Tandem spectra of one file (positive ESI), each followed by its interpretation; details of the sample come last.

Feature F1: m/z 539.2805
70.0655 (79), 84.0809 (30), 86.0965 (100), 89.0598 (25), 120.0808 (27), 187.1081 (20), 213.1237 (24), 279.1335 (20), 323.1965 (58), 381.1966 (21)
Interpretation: By mass alone: 120.0808 C8H10N+, 89.0598 C4H9O2+, 86.0965 C5H12N+, 84.0809 C5H10N+, 70.0655 C4H8N+. Commonly read as 120.0808 (phenylalanine immonium), 89.0598 (polyethylene glycol unit), 86.0965 (leucine or isoleucine immonium), though other structures fit. RT = 3.3 min

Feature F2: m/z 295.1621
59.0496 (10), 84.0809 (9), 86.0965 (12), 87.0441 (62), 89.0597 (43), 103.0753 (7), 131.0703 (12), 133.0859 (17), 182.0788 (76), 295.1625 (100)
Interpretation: Ranked ion formulas (unconfirmed): C13H24N2NaO4+ (93% of fragment height). By mass alone: 131.0703 C6H11O3+, 103.0753 C5H11O2+, 89.0597 C4H9O2+, 87.0441 C4H7O2+, 86.0965 C5H12N+, 84.0809 C5H10N+, 59.0496 C3H7O+. Commonly read as 89.0597 (polyethylene glycol unit), 86.0965 (leucine or isoleucine immonium), though other structures fit. RT = 3.3 min

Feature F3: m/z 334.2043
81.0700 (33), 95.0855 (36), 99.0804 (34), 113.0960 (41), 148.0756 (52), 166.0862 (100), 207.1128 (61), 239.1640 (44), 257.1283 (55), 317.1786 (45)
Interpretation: Precursor loses NH3 to 317.1786. By mass alone: 113.0960 C7H13O+, 99.0804 C6H11O+, 95.0855 C7H11+, 81.0700 C6H9+. RT = 3.5 min

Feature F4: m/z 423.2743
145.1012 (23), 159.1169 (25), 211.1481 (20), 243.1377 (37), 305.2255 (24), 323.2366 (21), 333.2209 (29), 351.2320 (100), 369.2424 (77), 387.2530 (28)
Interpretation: Ranked ion formulas (unconfirmed): C25H35N4O2+ (96% of fragment height). Precursor loses 2 H2O to 387.2530, 3 H2O to 369.2424. By mass alone: 159.1169 C12H15+, 145.1012 C11H13+. RT = 3.7 min

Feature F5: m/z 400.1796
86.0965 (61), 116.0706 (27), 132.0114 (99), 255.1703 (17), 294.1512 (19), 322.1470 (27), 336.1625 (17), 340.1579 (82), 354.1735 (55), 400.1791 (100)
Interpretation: Ranked ion formulas (unconfirmed): C19H30NO6S+ (92% of fragment height). Precursor loses CH2O2 to 354.1735, C2H4O2 to 340.1579. By mass alone: 116.0706 C5H10NO2+, 86.0965 C5H12N+. Commonly read as 86.0965 (leucine or isoleucine immonium), though other structures fit. RT = 3.7 min

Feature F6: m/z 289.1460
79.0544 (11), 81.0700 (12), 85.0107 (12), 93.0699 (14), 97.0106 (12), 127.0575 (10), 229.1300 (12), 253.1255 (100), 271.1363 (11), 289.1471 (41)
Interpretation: Ranked ion formulas (unconfirmed): C14H25O4S+ (91% of fragment height). Top candidate: [M+H]+ of C14H24O4S. Under C14H25O4S+: peaks explained: 271.1363 C14H23O3S+, 253.1255 C14H21O2S+, 127.0575 C7H11S+, 97.0106 C5H5S+, 93.0699 C7H9+, 85.0107 C4H5S+, 81.0700 C6H9+, 79.0544 C6H7+. Precursor loses H2O to 271.1363, 2 H2O to 253.1255. RT = 3.7 min

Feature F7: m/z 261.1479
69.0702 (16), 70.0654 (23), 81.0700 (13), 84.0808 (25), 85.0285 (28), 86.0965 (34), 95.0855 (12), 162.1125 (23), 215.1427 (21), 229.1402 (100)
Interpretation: Precursor loses CH2O2 to 215.1427. By mass alone: 95.0855 C7H11+, 86.0965 C5H12N+, 85.0285 C4H5O2+, 84.0808 C5H10N+, 81.0700 C6H9+, 70.0654 C4H8N+, 69.0702 C5H9+. Commonly read as 86.0965 (leucine or isoleucine immonium), 84.0808 (lysine or pipecolate immonium), 70.0654 (proline immonium), though other structures fit. RT = 3.8 min

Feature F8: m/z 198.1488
57.0703 (5, C4H9+ (C7H11NO2 lost)), 69.0702 (5, C5H9+ (C6H11NO2 lost)), 85.0649 (6, C5H9O+ (C6H11NO lost)), 86.0965 (100, C5H12N+ (C6H8O2 lost)), 106.9919 (11), 125.0025 (23), 158.0029 (10), 170.1539 (4, C10H20NO+ (CO lost)), 174.9849 (21), 176.0134 (6)
Interpretation: Ion formula probably C11H20NO2+. RT = 3.8 min

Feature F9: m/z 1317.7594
79.0543 (47, C6H7+), 81.0336 (100, C5H5O+), 81.0700 (24, C6H9+), 83.0492 (37, C5H7O+), 91.0542 (30, C7H7+), 93.0700 (29, C7H9+), 95.0492 (44, C6H7O+), 105.0697 (35, C8H9+), 131.0853 (42, C10H11+), 157.1012 (20, C12H13+)
Interpretation: Likely formula C30H58O15 ([2M+H]+, ion C60H117O30+). Another ion of the same compound would help confirm this. RT = 3.9 min

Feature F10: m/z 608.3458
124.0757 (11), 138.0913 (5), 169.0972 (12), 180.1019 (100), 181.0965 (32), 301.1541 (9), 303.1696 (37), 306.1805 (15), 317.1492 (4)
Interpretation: By mass alone: 169.0972 C8H13N2O2+, 124.0757 C7H10NO+. RT = 4.0 min

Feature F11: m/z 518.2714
84.0809 (16, C5H10N+), 86.0965 (100, C5H12N+), 89.0597 (14), 103.1230 (32), 155.1178 (13), 180.1018 (18, C10H14NO2+), 214.1552 (12), 228.1167 (12), 246.1268 (17, C18H16N+), 518.2677 (39)
Interpretation: Ion formula probably C28H40NO8+. This spectrum alone may not be enough to confirm it. RT = 4.1 min.
Ranked candidates for C28H41NO9 [M+H-H2O]+: Thailanstatin A, CC(=O)OC(C)C=CC(=O)NC1CC(C)C(CC=C(C)C=CC2OC(CC(=O)O)CC3(CO3)C2O)OC1C: 0.20 | CC(=O)OC(C)C=CC(=O)NC1CC(C)C(CC=C(C)C=CC2CC3(CO3)CC(O)(CC(=O)O)O2)OC1C: 0.03 | not listed: 0.77

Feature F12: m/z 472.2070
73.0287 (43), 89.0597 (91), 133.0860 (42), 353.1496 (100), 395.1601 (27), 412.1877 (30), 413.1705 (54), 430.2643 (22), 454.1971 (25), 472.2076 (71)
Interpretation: Ranked ion formulas (unconfirmed): C24H30N3O7+ (88% of fragment height); C22H35NO8P+ (88% of fragment height). Top candidate: [M+H]+ of C24H29N3O7. Under C24H30N3O7+: fragments: 454.1971 C24H28N3O6+, 413.1705 C22H25N2O6+, 412.1877 C22H26N3O5+, 395.1601 C22H23N2O5+, 353.1496 C20H21N2O4+, 73.0287 C3H5O2+. Precursor loses H2O to 454.1971, C2H4O2 to 412.1877. RT = 4.1 min

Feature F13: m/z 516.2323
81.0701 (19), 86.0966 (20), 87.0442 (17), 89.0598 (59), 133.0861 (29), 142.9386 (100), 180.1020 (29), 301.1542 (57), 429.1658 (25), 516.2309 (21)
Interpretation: By mass alone: 89.0598 C4H9O2+, 87.0442 C4H7O2+, 86.0966 C5H12N+, 81.0701 C6H9+. Commonly read as 89.0598 (polyethylene glycol unit), 86.0966 (leucine or isoleucine immonium), though other structures fit. RT = 4.2 min

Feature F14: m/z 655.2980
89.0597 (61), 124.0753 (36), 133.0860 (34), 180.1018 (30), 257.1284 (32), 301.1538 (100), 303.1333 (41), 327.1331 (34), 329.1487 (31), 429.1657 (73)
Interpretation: By mass alone: 89.0597 C4H9O2+. Commonly read as 89.0597 (polyethylene glycol unit), though other structures fit. RT = 4.2 min

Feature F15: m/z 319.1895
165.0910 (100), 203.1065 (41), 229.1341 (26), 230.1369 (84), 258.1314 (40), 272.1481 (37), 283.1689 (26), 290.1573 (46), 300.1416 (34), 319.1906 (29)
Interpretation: Precursor loses 2 H2O to 283.1689. RT = 4.2 min

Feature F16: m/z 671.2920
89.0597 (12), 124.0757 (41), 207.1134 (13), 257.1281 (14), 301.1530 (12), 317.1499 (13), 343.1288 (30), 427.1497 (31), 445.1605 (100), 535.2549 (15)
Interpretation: By mass alone: 124.0757 C7H10NO+, 89.0597 C4H9O2+. RT = 4.3 min

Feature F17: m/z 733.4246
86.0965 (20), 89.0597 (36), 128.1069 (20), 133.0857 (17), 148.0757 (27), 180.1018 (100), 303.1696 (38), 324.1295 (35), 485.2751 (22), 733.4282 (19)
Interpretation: By mass alone: 128.1069 C7H14NO+, 89.0597 C4H9O2+, 86.0965 C5H12N+. Commonly read as 89.0597 (polyethylene glycol unit), 86.0965 (leucine or isoleucine immonium), though other structures fit. RT = 4.3 min

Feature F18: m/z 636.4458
71.0858 (9, C5H11+), 86.0965 (72, C5H12N+), 89.0597 (12), 99.0804 (7, C6H11O+), 132.1019 (100, C6H14NO2+), 133.0860 (6), 133.1054 (7), 184.1696 (13, C11H22NO+), 212.1645 (7, C12H22NO2+), 230.1751 (43, C12H24NO3+)
Interpretation: Ion formula probably C36H62NO8+. RT = 4.4 min

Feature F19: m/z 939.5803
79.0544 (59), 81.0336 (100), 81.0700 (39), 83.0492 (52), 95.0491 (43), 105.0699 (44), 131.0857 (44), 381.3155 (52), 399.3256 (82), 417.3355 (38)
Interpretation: By mass alone: 131.0857 C10H11+, 105.0699 C8H9+, 95.0491 C6H7O+, 83.0492 C5H7O+, 81.0700 C6H9+, 81.0336 C5H5O+, 79.0544 C6H7+. RT = 4.4 min

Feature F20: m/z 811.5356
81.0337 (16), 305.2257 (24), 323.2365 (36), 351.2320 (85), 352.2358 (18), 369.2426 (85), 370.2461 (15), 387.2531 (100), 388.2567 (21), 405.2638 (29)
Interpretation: By mass alone: 81.0337 C5H5O+. RT = 4.4 min

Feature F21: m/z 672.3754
73.0287 (12, C3H5O2+), 89.0598 (42), 133.0859 (23), 257.1281 (20, C15H17N2O2+), 259.1438 (20, C15H19N2O2+), 303.1338 (13, C16H19N2O4+), 364.2020 (17, C22H26N3O2+), 424.2232 (100, C24H30N3O4+), 425.2303 (51), 672.3763 (39, precursor)
Interpretation: Ion formula probably C38H50N5O6+. RT = 4.4 min

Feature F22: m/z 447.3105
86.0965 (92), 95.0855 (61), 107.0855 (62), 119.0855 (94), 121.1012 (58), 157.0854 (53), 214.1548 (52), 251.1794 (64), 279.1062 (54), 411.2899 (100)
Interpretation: Precursor loses 2 H2O to 411.2899. By mass alone: 121.1012 C9H13+, 119.0855 C9H11+, 107.0855 C8H11+, 95.0855 C7H11+, 86.0965 C5H12N+. Commonly read as 86.0965 (leucine or isoleucine immonium), though other structures fit. RT = 4.4 min

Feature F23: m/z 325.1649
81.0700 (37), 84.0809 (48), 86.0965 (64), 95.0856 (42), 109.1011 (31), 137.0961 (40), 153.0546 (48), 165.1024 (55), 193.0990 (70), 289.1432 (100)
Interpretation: Precursor loses 2 H2O to 289.1432. By mass alone: 165.1024 C9H13N2O+, 153.0546 C8H9O3+, 137.0961 C9H13O+, 109.1011 C8H13+, 95.0856 C7H11+, 86.0965 C5H12N+, 84.0809 C5H10N+, 81.0700 C6H9+. Commonly read as 86.0965 (leucine or isoleucine immonium), 84.0809 (lysine or pipecolate immonium), though other structures fit. RT = 4.5 min

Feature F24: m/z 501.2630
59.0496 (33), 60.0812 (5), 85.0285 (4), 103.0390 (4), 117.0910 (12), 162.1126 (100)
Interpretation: Ranked ion formulas (unconfirmed): C24H41N2O7S+ (93% of fragment height). By mass alone: 162.1126 C7H16NO3+, 117.0910 C6H13O2+, 59.0496 C3H7O+. RT = 4.5 min

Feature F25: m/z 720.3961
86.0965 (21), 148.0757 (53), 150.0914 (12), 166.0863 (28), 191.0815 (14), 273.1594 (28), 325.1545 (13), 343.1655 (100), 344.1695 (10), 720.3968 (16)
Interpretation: By mass alone: 150.0914 C9H12NO+, 86.0965 C5H12N+. Commonly read as 86.0965 (leucine or isoleucine immonium), though other structures fit. RT = 4.5 min

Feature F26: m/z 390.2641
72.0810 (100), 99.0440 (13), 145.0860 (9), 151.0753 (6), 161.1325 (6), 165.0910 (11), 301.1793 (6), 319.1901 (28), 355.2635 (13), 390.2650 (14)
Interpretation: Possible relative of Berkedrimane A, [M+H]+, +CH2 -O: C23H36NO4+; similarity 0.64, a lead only. Ranked ion formulas (unconfirmed): C23H36NO4+ (87% of fragment height). Under C23H36NO4+: peaks explained: 319.1901 C19H27O4+, 301.1793 C19H25O3+, 165.0910 C10H13O2+, 161.1325 C12H17+, 151.0753 C9H11O2+, 145.0860 C7H13O3+, 99.0440 C5H7O2+, 72.0810 C4H10N+. RT = 4.5 min

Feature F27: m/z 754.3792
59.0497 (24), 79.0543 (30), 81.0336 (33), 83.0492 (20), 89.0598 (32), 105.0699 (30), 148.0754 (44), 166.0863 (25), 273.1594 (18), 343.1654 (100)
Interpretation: By mass alone: 105.0699 C8H9+, 89.0598 C4H9O2+, 83.0492 C5H7O+, 81.0336 C5H5O+, 79.0543 C6H7+, 59.0497 C3H7O+. Commonly read as 89.0598 (polyethylene glycol unit), though other structures fit. RT = 4.5 min

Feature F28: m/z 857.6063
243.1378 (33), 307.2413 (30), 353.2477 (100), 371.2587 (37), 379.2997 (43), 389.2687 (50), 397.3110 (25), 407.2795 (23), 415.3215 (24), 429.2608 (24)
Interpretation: Not annotated. RT = 4.6 min

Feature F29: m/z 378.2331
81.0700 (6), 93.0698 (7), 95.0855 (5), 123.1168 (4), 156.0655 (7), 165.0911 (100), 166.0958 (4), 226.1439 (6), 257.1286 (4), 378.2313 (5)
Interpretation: By mass alone: 156.0655 C7H10NO3+, 95.0855 C7H11+, 93.0698 C7H9+, 81.0700 C6H9+. RT = 4.7 min

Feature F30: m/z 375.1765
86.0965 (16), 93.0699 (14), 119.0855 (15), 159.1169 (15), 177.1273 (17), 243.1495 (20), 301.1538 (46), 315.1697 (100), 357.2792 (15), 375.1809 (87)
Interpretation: By mass alone: 159.1169 C12H15+, 119.0855 C9H11+, 93.0699 C7H9+, 86.0965 C5H12N+. Commonly read as 86.0965 (leucine or isoleucine immonium), though other structures fit. RT = 4.7 min

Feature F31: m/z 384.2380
81.0700 (44, C6H9+), 86.0965 (26), 93.0698 (29, C7H9+), 95.0855 (42, C7H11+), 107.0855 (30, C8H11+), 109.1012 (33, C8H13+), 121.1012 (34, C9H13+), 135.1169 (24, C10H15+), 147.1166 (25, C11H15+), 196.1332 (100, C11H18NO2+ (C9H16O4 lost))
Interpretation: Ion formula probably C20H34NO6+. RT = 4.8 min

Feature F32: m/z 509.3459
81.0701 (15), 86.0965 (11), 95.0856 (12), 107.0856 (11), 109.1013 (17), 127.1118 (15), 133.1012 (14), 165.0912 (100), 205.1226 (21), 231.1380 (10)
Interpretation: By mass alone: 127.1118 C8H15O+, 109.1013 C8H13+, 107.0856 C8H11+, 95.0856 C7H11+, 86.0965 C5H12N+, 81.0701 C6H9+. RT = 4.8 min

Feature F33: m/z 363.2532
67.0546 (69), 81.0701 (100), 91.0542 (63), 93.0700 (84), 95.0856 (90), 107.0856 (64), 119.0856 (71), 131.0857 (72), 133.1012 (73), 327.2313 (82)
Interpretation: Precursor loses 2 H2O to 327.2313. By mass alone: 131.0857 C10H11+, 119.0856 C9H11+, 107.0856 C8H11+, 95.0856 C7H11+, 93.0700 C7H9+, 91.0542 C7H7+, 81.0701 C6H9+, 67.0546 C5H7+. Commonly read as 91.0542 (benzyl or tropylium), though other structures fit. RT = 5.0 min

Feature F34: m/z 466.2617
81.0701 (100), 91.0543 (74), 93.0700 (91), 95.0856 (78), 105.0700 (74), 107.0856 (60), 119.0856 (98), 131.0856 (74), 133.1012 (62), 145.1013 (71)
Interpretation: Ranked ion formulas (unconfirmed): C25H40NO5S+ (100% of fragment height). Under C25H40NO5S+: fragments: 145.1013 C11H13+, 131.0856 C10H11+, 119.0856 C9H11+, 107.0856 C8H11+, 105.0700 C8H9+, 95.0856 C7H11+, 93.0700 C7H9+, 91.0543 C7H7+, 81.0701 C6H9+. RT = 5.0 min

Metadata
Source: Homo sapiens
Acquired on: Q Exactive
Study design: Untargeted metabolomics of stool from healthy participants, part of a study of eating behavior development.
Clinical group: healthy
Extract: ethanol-water (9:1)
Method: C18 RP-UHPLC, Q Exactive, positive mode
Material: stool
Project: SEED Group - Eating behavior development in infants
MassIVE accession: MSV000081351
